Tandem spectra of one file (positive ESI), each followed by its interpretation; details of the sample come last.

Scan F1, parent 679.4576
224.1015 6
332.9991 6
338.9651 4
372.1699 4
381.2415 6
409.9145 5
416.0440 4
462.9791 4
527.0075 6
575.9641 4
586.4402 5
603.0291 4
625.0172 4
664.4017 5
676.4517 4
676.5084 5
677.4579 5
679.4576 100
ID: Ion formula probably C33H68NaO12+. This ion alone may not settle the call. Eluted at 5.3 min.

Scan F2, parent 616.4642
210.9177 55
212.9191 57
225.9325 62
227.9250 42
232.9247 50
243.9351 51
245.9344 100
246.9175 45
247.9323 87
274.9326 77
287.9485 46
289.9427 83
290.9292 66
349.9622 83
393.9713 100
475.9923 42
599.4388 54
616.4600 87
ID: Ion formula probably C30H66NO11+. This scan alone may not settle the call. Much of the strong signal is not assigned to this ion. Eluted at 5.0 min.

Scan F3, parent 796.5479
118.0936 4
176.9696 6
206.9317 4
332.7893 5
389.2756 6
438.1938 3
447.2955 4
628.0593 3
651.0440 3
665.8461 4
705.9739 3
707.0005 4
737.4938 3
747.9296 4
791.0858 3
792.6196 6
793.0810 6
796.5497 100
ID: Ion formula probably C42H80NNaO9P+. This ion alone may not settle the call. Eluted at 5.8 min.

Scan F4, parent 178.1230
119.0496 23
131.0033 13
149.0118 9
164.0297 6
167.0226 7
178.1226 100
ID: Ion formula C11H16NO+; adduct and structure open. Eluted at 4.6 min.

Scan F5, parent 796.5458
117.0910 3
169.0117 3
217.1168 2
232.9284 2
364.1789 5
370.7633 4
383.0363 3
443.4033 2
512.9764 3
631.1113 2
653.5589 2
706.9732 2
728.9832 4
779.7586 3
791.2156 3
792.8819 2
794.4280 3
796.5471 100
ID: Ion formula probably C42H80NNaO9P+. This ion alone may not settle the call. Eluted at 5.9 min.

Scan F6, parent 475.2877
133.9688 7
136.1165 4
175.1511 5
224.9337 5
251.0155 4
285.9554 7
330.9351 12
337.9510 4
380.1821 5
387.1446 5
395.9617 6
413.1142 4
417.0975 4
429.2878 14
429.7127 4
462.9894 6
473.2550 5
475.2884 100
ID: Ion formula probably C28H43O4S+. This scan alone may not settle the call. Eluted at 4.7 min.

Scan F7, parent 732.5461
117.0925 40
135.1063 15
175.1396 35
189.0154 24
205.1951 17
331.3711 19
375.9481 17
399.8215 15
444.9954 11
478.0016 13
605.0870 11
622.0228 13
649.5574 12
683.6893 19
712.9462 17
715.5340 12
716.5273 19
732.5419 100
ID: Ion formula probably C36H78NO13+. This scan alone may not settle the call. Much of the strong signal is not assigned to this ion. Eluted at 5.6 min.

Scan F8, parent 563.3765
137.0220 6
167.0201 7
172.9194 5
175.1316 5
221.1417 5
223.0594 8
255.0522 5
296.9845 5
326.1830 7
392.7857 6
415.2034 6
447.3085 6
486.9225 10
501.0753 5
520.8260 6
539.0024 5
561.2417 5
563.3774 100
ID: Ion formula C27H56NaO10+; adduct and structure open. This ion alone may not settle the call. Eluted at 4.7 min.

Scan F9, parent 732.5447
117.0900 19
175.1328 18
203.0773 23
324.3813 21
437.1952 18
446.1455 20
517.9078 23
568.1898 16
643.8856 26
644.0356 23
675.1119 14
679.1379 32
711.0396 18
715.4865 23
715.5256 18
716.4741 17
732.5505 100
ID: Ion formula probably C36H78NO13+. This scan alone may not settle the call. Much of the strong signal is not assigned to this ion. Eluted at 5.5 min.

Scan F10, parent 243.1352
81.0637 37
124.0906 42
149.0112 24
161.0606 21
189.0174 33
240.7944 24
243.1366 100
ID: Ion formula probably C14H20NaO2+. This scan alone may not settle the call. Eluted at 5.7 min.

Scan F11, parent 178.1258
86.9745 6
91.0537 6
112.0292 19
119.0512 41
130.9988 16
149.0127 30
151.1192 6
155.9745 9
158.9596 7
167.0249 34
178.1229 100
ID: Precursor loses C3H9N to 119.0512. No confident formula. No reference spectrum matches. Eluted at 1.8 min.

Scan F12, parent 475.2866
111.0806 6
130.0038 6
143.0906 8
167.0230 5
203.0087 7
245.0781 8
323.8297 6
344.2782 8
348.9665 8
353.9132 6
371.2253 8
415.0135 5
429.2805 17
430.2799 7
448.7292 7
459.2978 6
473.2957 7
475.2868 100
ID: Ion formula probably C28H43O4S+. This scan alone may not settle the call. Eluted at 4.7 min.

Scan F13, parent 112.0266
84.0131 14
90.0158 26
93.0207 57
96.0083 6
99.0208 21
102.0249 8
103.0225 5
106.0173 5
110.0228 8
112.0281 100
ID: By mass alone: 96.0083 C4H2NO2+. No confident formula. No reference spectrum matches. Eluted at 1.9 min.

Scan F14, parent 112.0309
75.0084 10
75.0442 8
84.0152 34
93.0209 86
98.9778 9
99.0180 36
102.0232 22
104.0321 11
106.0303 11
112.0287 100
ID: No confident formula. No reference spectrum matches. Eluted at 2.3 min.

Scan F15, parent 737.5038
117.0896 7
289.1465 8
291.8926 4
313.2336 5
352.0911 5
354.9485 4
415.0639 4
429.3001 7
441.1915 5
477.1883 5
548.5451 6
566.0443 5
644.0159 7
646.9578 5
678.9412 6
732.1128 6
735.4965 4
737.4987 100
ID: Ion formula probably C36H74NaO13+. This ion alone may not settle the call. Eluted at 5.5 min.

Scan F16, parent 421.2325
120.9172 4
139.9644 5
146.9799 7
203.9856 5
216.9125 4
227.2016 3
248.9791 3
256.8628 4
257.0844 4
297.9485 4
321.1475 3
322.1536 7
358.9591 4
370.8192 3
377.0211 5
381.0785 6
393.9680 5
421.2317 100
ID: Ion formula C18H39NaO7P+; adduct and structure open. This scan alone may not settle the call. Eluted at 6.1 min.

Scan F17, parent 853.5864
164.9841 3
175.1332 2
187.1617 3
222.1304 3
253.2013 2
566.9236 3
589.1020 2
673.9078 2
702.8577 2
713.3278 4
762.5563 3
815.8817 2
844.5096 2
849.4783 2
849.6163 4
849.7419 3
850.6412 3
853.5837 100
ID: Ion formula probably C42H86NaO15+. This ion alone may not settle the call. Eluted at 6.1 min.

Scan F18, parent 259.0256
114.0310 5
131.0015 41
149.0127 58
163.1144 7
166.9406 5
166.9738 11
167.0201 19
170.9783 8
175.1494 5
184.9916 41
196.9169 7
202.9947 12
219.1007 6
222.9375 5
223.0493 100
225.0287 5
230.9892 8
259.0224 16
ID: Reads as metal adduct ion. Eluted at 3.0 min.

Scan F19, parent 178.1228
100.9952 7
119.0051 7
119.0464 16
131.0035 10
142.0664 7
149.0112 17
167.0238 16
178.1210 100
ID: Ion formula probably C11H16NO+. Eluted at 3.5 min.

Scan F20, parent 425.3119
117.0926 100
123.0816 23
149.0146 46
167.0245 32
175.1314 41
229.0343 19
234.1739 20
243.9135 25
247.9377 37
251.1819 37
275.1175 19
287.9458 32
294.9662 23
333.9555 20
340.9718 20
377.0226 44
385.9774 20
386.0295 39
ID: Ion formula probably C21H45O8+. Much of the strong signal is not assigned to this ion. Eluted at 4.1 min.

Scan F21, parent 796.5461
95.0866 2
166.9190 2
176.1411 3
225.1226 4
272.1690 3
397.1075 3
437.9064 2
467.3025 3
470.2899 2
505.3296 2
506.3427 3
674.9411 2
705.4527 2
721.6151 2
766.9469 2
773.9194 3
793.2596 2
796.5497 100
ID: Ion formula probably C42H80NNaO9P+. This ion alone may not settle the call. Eluted at 5.8 min.

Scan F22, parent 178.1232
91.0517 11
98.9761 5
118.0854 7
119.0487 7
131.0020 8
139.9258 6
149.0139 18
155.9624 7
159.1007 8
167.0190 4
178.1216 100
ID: Ion formula C11H16NO+; adduct and structure open. This scan alone may not settle the call. Eluted at 3.2 min.

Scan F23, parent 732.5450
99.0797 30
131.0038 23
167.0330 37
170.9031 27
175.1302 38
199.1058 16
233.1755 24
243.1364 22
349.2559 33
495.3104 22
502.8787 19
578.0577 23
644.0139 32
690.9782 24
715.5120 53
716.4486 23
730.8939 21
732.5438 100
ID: Ion formula probably C36H78NO13+. This scan alone may not settle the call. Eluted at 5.6 min.

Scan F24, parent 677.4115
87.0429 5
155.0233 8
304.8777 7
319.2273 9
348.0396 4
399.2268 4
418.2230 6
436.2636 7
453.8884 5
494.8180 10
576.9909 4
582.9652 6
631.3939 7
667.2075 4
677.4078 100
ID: Ion formula probably C34H61O13+. This scan alone may not settle the call. Eluted at 6.2 min.

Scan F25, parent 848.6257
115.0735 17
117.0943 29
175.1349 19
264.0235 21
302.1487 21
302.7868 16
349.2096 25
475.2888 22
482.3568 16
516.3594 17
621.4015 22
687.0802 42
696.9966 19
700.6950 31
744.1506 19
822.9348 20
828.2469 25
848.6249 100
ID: Ion formula probably C42H90NO15+. This scan alone may not settle the call. Much of the strong signal is not assigned to this ion. Eluted at 6.1 min.

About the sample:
Mass spectrometer: maXis
Study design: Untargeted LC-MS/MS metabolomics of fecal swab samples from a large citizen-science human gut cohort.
This injection: run type: blank
Project: AmericanGut3K dataset
